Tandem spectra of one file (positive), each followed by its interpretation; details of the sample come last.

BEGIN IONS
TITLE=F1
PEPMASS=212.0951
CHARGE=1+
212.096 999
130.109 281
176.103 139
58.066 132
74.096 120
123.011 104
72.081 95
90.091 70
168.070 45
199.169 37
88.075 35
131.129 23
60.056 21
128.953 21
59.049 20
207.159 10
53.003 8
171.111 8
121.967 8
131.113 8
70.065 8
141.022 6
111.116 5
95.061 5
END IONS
By mass alone: 90.091 C4H12NO+, 88.075 C4H10NO+, 74.096 C4H12N+, 72.081 C4H10N+, 59.049 C3H7O+, 58.066 C3H8N+. RT = 12.5 min

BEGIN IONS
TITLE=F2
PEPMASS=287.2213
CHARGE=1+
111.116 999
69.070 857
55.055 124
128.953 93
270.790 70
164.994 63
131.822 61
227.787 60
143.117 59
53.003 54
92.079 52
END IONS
By mass alone: 111.116 C8H15+, 69.070 C5H9+, 55.055 C4H7+. RT = 12.4 min

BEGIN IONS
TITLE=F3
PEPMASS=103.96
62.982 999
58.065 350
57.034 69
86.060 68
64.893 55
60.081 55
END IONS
No annotation. RT = 12.7 min

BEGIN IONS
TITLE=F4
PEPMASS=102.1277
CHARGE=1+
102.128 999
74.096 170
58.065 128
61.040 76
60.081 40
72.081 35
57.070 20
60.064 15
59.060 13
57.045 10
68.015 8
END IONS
By mass alone: 74.096 C4H12N+, 72.081 C4H10N+, 60.081 C3H10N+, 58.065 C3H8N+, 57.070 C4H9+. RT = 12.4 min

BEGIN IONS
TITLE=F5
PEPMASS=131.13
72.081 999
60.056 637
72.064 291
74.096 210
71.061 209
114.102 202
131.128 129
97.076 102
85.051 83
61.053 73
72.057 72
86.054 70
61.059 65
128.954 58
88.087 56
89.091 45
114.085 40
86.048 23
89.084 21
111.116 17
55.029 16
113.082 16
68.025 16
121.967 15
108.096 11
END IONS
By mass alone: 114.102 C5H12N3+, 88.087 C3H10N3+, 74.096 C4H12N+, 72.081 C4H10N+, 71.061 C3H7N2+. RT = 12.4 min

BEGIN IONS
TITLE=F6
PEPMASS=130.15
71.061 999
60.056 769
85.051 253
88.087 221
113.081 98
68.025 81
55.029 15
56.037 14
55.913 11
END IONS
Not annotated. RT = 12.6 min

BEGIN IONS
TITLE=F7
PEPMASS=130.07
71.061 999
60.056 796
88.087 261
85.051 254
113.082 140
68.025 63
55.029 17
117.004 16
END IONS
Not annotated. RT = 12.5 min

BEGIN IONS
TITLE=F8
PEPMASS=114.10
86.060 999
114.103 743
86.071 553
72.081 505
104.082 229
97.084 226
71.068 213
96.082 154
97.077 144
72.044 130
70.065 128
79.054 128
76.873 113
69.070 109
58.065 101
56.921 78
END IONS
Unassigned. RT = 12.4 min

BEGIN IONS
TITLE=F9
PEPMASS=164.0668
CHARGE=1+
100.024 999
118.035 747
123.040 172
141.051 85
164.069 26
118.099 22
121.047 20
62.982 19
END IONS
Likely magnesium adduct ion: MgC6H10N3O+. (p = 0.56). RT = 12.6 min

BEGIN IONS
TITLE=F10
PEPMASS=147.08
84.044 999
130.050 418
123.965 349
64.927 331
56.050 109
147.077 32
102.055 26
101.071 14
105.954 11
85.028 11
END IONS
No annotation. RT = 12.4 min

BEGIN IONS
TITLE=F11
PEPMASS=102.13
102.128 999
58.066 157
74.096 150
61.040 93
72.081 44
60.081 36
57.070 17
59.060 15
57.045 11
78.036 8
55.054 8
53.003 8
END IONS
By mass alone: 58.066 C3H8N+. RT = 12.7 min

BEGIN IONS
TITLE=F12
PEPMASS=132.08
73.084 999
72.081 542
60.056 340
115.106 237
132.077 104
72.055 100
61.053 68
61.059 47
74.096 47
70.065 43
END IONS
Unknown. RT = 12.6 min

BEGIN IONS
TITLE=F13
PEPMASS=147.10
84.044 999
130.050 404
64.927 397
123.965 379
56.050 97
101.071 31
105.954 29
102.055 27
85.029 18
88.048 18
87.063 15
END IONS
Unknown. RT = 12.4 min

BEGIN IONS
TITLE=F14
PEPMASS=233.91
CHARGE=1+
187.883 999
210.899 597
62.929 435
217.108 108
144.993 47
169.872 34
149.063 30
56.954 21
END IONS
Reads as inorganic or metal-containing ion. (p = 0.80). RT = 12.6 min

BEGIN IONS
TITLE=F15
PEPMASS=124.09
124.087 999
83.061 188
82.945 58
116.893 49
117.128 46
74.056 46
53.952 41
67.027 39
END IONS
Unknown. RT = 12.4 min

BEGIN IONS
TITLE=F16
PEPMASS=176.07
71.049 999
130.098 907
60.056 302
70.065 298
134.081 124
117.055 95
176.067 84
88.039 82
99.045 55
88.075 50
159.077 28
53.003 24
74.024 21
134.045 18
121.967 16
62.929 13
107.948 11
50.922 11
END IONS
By mass alone: 99.045 C5H7O2+, 88.039 C3H6NO2+, 71.049 C4H7O+, 70.065 C4H8N+. RT = 12.7 min

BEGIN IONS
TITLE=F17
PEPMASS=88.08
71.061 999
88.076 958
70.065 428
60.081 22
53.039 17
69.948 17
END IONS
Not annotated. RT = 12.4 min

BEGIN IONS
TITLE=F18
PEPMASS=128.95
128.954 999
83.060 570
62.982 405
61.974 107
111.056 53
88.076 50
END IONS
Unknown. RT = 12.5 min

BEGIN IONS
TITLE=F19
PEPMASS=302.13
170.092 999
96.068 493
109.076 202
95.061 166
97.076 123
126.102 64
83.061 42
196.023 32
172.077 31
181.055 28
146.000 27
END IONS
By mass alone: 126.102 C6H12N3+, 109.076 C6H9N2+, 97.076 C5H9N2+, 95.061 C5H7N2+. RT = 12.7 min

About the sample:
Source: Homo sapiens
Acquired on: Q Exactive
Study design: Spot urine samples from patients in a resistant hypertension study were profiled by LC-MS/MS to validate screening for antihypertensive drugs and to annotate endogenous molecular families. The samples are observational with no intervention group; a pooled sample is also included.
Clinical group: resistant hypertension patients
Material: urine
Extract: chloroform/methanol/water (1:3:1)
Smoking: NonSmoker
Method: pHILIC, Q Exactive, positive mode MS/MS
Project: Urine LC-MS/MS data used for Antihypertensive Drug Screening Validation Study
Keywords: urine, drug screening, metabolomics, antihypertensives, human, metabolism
